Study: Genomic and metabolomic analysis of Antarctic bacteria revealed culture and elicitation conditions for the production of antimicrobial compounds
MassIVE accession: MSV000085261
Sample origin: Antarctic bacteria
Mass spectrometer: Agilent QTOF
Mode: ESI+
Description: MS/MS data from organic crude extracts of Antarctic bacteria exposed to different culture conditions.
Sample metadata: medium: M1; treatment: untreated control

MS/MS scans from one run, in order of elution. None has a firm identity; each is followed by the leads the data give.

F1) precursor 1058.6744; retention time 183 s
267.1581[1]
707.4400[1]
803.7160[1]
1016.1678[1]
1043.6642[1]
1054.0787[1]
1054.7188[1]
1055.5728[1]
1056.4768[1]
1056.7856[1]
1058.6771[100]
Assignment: Best ion formula, uncertain: C53H93N7NaO13+. This scan alone may not settle the call.

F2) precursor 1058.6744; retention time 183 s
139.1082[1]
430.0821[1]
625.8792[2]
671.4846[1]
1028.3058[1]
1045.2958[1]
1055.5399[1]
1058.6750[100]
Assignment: Best ion formula, uncertain: C53H93N7NaO13+. This scan alone may not settle the call.

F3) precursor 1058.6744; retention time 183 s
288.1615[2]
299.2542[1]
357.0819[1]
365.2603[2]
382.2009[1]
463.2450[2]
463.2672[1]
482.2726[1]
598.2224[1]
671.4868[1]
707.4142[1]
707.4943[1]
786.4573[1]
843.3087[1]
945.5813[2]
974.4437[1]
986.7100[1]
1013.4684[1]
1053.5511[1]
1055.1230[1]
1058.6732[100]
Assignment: [M+Na]+ of C53H93N7O13; a weak lead is Surfactin C, CC(C)CCCCCCCCCC1CC(O)=NC(CCC(=O)O)C(O)=NC(CC(C)C)C(O)=NC(CC(C)C)C(O)=NC(C(C)C)C(O)=NC(CC(=O)O)C(O)=NC(CC(C)C)C(O)=NC(CC(C)C)C(=O)O1 or something close to it. Confidence 0.55.
Possible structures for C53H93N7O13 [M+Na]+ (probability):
  Surfactin C, CC(C)CCCCCCCCCC1CC(O)=NC(CCC(=O)O)C(O)=NC(CC(C)C)C(O)=NC(CC(C)C)C(O)=NC(C(C)C)C(O)=NC(CC(=O)O)C(O)=NC(CC(C)C)C(O)=NC(CC(C)C)C(=O)O1: 33%
  other: 67%

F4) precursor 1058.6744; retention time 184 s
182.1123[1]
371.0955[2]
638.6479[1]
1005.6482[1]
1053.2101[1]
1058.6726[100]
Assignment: [M+Na]+ of C53H93N7O13; a weak lead is Surfactin C, CC(C)CCCCCCCCCC1CC(O)=NC(CCC(=O)O)C(O)=NC(CC(C)C)C(O)=NC(CC(C)C)C(O)=NC(C(C)C)C(O)=NC(CC(=O)O)C(O)=NC(CC(C)C)C(O)=NC(CC(C)C)C(=O)O1 or something close to it. Confidence 0.52.
Possible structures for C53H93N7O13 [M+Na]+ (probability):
  Surfactin C, CC(C)CCCCCCCCCC1CC(O)=NC(CCC(=O)O)C(O)=NC(CC(C)C)C(O)=NC(CC(C)C)C(O)=NC(C(C)C)C(O)=NC(CC(=O)O)C(O)=NC(CC(C)C)C(O)=NC(CC(C)C)C(=O)O1: 41%
  other: 59%

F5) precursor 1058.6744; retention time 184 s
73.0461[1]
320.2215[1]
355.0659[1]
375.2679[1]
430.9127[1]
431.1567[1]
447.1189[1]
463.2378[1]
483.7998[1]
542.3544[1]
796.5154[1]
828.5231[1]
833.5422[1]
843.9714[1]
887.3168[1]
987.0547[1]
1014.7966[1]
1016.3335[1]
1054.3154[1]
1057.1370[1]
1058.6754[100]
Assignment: Best ion formula, uncertain: C53H93N7NaO13+. This scan alone may not settle the call.

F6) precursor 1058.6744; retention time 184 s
87.1022[1]
161.9114[1]
281.0391[1]
296.9969[1]
320.2295[2]
356.0674[1]
369.1992[2]
388.2488[2]
417.0381[1]
430.9133[2]
441.0276[1]
503.2953[1]
504.1099[1]
572.3979[1]
648.3533[1]
707.4365[2]
742.4960[1]
814.4742[1]
814.5096[1]
815.5414[1]
832.5189[1]
945.5739[1]
1031.7120[1]
1041.6368[1] = C53H90N6NaO13+ (NH3 lost)
1044.6150[1]
1053.8112[1]
1058.6738[100] = precursor
Assignment: [M+Na]+ of C53H93N7O13; a weak lead is Surfactin C, CC(C)CCCCCCCCCC1CC(O)=NC(CCC(=O)O)C(O)=NC(CC(C)C)C(O)=NC(CC(C)C)C(O)=NC(C(C)C)C(O)=NC(CC(=O)O)C(O)=NC(CC(C)C)C(O)=NC(CC(C)C)C(=O)O1 or something close to it. This scan alone may not settle the call. Confidence 0.57.
Possible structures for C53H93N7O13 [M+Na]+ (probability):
  Surfactin C, CC(C)CCCCCCCCCC1CC(O)=NC(CCC(=O)O)C(O)=NC(CC(C)C)C(O)=NC(CC(C)C)C(O)=NC(C(C)C)C(O)=NC(CC(=O)O)C(O)=NC(CC(C)C)C(O)=NC(CC(C)C)C(=O)O1: 57%
  CCC(C)CCCCCCCCC1CC(O)=NC(CCC(=O)O)C(O)=NC(CC(C)C)C(O)=NC(CC(C)C)C(O)=NC(C(C)C)C(O)=NC(CC(=O)O)C(O)=NC(CC(C)C)C(O)=NC(CC(C)C)C(=O)O1: 3%
  other: 40%

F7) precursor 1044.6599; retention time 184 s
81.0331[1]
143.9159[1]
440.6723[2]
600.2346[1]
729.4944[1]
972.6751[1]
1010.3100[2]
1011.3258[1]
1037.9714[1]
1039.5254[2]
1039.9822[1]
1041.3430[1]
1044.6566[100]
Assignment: Best ion formula, uncertain: C52H91N7NaO13+. This scan alone may not settle the call.

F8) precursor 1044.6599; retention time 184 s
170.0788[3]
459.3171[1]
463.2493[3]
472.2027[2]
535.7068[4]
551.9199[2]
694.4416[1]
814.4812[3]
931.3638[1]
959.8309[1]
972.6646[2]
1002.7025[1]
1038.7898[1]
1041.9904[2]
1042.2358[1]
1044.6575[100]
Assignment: Best ion formula, uncertain: C52H91N7NaO13+. This scan alone may not settle the call. Confidence 0.77.
